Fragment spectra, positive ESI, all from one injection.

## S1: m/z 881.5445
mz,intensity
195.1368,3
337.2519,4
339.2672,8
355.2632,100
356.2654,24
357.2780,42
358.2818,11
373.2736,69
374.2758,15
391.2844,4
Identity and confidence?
Tentative composition C49H78NaO12+. This ion alone may not settle the call. Estimated probability 0.53. RT = 426 s

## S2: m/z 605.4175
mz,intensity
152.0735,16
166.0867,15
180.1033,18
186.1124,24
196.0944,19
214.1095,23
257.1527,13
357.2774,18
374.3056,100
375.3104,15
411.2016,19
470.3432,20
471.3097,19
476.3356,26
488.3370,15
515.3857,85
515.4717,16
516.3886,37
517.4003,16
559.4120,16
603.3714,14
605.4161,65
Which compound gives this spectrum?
Tentative formulas, best first: C34H57N2O7+ 0.31. Mass differences fit CH2O2 to 559.4120. RT = 442 s

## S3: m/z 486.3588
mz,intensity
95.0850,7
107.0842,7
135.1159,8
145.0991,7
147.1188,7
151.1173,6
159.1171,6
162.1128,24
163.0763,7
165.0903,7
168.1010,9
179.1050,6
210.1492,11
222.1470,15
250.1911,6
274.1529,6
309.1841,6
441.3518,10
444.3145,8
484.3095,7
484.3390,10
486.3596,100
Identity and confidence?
Tentative composition C28H49NNaO4+. This ion alone may not settle the call. Estimated probability 0.84. RT = 444 s.
Peak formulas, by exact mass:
  147.1188 C11H15+
  159.1171 C12H15+
  162.1128 C7H16NO3+
  163.0763 C10H11O2+
  179.1050 C9H16NaO2+
  444.3145 C25H43NNaO4+
  486.3596 precursor

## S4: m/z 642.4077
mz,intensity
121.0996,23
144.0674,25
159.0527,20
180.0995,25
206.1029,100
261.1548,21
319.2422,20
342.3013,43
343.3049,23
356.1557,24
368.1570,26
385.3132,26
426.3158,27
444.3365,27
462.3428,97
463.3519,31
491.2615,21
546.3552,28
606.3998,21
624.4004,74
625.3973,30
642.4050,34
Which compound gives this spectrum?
Mass differences fit H2O to 624.4004, C6H12O6 to 462.3428. RT = 458 s

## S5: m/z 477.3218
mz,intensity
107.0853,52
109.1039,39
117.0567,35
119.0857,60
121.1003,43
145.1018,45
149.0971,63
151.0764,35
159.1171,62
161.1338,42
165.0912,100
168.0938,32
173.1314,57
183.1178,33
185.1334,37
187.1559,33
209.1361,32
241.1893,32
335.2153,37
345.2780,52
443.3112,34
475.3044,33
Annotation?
Mass differences fit C5H8O4 to 345.2780. RT = 488 s

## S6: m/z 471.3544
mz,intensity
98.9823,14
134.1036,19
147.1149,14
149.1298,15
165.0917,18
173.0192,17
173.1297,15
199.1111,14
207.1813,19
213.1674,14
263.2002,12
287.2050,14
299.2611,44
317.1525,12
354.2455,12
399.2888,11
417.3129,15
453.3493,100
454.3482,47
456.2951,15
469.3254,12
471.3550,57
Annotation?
Tentative composition C29H47N2O3+. This scan alone may not settle the call. Estimated probability 0.75. RT = 523 s.
Peak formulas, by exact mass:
  147.1149 C6H15N2O2+
  149.1298 C6H17N2O2+
  165.0917 C10H13O2+
  173.1297 C8H17N2O2+
  199.1111 C14H15O+
  263.2002 C17H27O2+
  354.2455 C23H32NO2+
  399.2888 C26H39O3+
  417.3129 C25H41N2O3+
  453.3493 C29H45N2O2+
  471.3550 precursor

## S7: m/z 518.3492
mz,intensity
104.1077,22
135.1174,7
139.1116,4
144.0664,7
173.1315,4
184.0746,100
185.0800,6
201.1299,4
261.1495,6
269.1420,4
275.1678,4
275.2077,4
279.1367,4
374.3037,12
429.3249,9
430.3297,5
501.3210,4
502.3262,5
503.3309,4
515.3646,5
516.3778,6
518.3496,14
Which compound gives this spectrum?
Tentative formulas, best first: C30H48NO6+ 0.76; C27H52NO6S+ 0.10. If C30H48NO6+: assigned ions: 501.3210 C30H45O6+, 279.1367 C19H19O2+, 261.1495 C16H21O3+, 201.1299 C14H17O+, 184.0746 C12H10NO+, 144.0664 C6H10NO3+, 135.1174 C10H15+, 104.1077 C5H14NO+. RT = 527 s

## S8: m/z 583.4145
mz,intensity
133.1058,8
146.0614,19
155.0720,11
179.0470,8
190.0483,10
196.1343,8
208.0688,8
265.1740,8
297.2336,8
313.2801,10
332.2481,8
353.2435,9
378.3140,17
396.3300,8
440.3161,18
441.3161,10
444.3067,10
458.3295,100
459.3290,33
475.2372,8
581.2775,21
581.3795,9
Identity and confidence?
Tentative formulas, best first: C35H55N2O5+ 0.76. If right, neutral C35H54N2O5, [M+H]+. If C35H55N2O5+: fragments: 459.3290 C32H43O2+, 458.3295 C28H44NO4+, 444.3067 C27H42NO4+, 440.3161 C28H42NO3+, 396.3300 C27H42NO+, 378.3140 C27H40N+, 353.2435 C19H33N2O4+, 297.2336 C20H29N2+, 265.1740 C11H25N2O5+, 196.1343 C11H18NO2+, 190.0483 C10H8NO3+, 179.0470 C8H7N2O3+, 155.0720 C8H11O3+, 146.0614 C9H8NO+. RT = 541 s

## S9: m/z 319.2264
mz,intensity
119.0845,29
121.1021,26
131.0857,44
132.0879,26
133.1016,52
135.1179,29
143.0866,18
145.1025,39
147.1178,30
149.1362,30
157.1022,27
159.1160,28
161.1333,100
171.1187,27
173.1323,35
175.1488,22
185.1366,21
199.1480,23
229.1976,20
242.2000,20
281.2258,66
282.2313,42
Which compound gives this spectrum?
By mass alone: 161.1333 C12H17+, 135.1179 C10H15+, 121.1021 C9H13+. RT = 555 s

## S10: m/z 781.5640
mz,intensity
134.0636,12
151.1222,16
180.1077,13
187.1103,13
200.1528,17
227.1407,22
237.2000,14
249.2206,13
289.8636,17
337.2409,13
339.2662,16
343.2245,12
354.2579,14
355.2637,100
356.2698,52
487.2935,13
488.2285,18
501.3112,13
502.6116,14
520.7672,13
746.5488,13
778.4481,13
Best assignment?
Tentative composition C48H77O8+. This scan alone may not settle the call. RT = 577 s

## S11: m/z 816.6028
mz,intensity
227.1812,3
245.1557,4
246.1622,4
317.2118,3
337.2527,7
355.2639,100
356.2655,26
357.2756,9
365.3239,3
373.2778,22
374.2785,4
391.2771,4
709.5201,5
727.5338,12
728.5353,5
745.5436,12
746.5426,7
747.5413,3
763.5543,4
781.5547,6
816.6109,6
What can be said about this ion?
Tentative composition C48H82NO9+. Estimated probability 0.72. RT = 578 s.
Peak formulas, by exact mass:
  245.1557 C16H21O2+
  337.2527 C24H33O+
  355.2639 C24H35O2+
  357.2756 C24H37O2+
  709.5201 C41H73O9+
  727.5338 C48H71O5+
  745.5436 C48H73O6+
  746.5426 C47H72NO6+
  763.5543 C48H75O7+
  781.5547 C48H77O8+

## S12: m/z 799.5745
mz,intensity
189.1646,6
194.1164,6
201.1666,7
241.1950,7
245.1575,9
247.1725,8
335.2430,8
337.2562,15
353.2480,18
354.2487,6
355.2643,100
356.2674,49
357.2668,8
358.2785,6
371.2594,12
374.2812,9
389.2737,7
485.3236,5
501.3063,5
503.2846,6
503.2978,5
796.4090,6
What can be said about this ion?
Tentative composition C48H79O9+. This scan alone may not settle the call. Estimated probability 0.68. RT = 590 s.
Peak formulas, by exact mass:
  189.1646 C14H21+
  241.1950 C18H25+
  247.1725 C16H23O2+
  335.2430 C17H35O6+
  353.2480 C24H33O2+
  355.2643 C24H35O2+
  371.2594 C24H35O3+
  389.2737 C24H37O4+
  485.3236 C30H45O5+
  501.3063 C26H45O9+
  503.2978 C29H43O7+
Ranked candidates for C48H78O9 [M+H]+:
  0.24 CC(CCC(=O)OC1CCC2(C)C(C1)CC(O)C1C2CC(O)C2(C)C(C(C)CCC(=O)O)CCC12)C1CCC2C3C(O)CC4CC(O)CCC4(C)C3CC(O)C12C
  0.20 CC(CCC(=O)OC(=O)CCC(C)C1CCC2C3C(O)CC4CC(O)CCC4(C)C3CC(O)C12C)C1CCC2C3C(O)CC4CC(O)CCC4(C)C3CC(O)C12C
  0.56 not listed

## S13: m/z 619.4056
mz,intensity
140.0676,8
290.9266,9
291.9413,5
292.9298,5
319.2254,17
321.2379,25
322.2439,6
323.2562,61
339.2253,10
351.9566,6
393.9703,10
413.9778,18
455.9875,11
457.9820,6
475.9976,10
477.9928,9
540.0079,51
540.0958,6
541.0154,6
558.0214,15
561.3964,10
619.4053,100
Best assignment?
Tentative composition C39H55O6+. The call may need more than this one scan. RT = 622 s

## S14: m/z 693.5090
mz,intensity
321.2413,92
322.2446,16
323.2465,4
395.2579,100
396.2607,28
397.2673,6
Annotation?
Tentative composition C42H70NaO6+. Estimated probability 0.65. RT = 638 s

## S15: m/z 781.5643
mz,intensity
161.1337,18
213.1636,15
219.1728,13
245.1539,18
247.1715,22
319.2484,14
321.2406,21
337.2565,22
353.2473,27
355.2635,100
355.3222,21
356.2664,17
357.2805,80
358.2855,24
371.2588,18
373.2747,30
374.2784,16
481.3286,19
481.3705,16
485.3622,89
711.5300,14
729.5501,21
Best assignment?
Tentative composition C48H77O8+. Estimated probability 0.55. RT = 644 s.
Peak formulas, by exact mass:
  161.1337 C12H17+
  213.1636 C16H21+
  219.1728 C15H23O+
  245.1539 C16H21O2+
  247.1715 C16H23O2+
  319.2484 C17H35O5+
  321.2406 C20H33O3+
  353.2473 C24H33O2+
  355.2635 C24H35O2+
  355.3222 C22H43O3+
  357.2805 C24H37O2+
  371.2588 C24H35O3+
  373.2747 C24H37O3+
  481.3286 C31H45O4+
  485.3622 C31H49O4+
Ranked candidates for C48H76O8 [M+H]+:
  0.07 CC(CCC(=O)O)C1CCC2C3C(O)CC4CC(OC5=C6CC7C8C(O)CC9CC(O)CCC9(C)C8CC(O)C7(C)C6C(C)CC5)CCC4(C)C3CC(O)C12C
  0.06 CC1CCC(=O)OC2CC3CC(O)CCC3(C)C3CC(O)C4(C)C(CCC4C23)C(C)CCC(=O)OC2CC3CC(O)CCC3(C)C3CC(O)C4(C)C1CCC4C23
  0.87 not listed

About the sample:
The study covers: Homo sapiens, Rattus norvegicus
Acquired on: maXis
Preparation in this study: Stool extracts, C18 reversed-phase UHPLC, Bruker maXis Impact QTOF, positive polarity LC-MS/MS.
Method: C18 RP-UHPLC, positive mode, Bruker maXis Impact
Material: stool
Title: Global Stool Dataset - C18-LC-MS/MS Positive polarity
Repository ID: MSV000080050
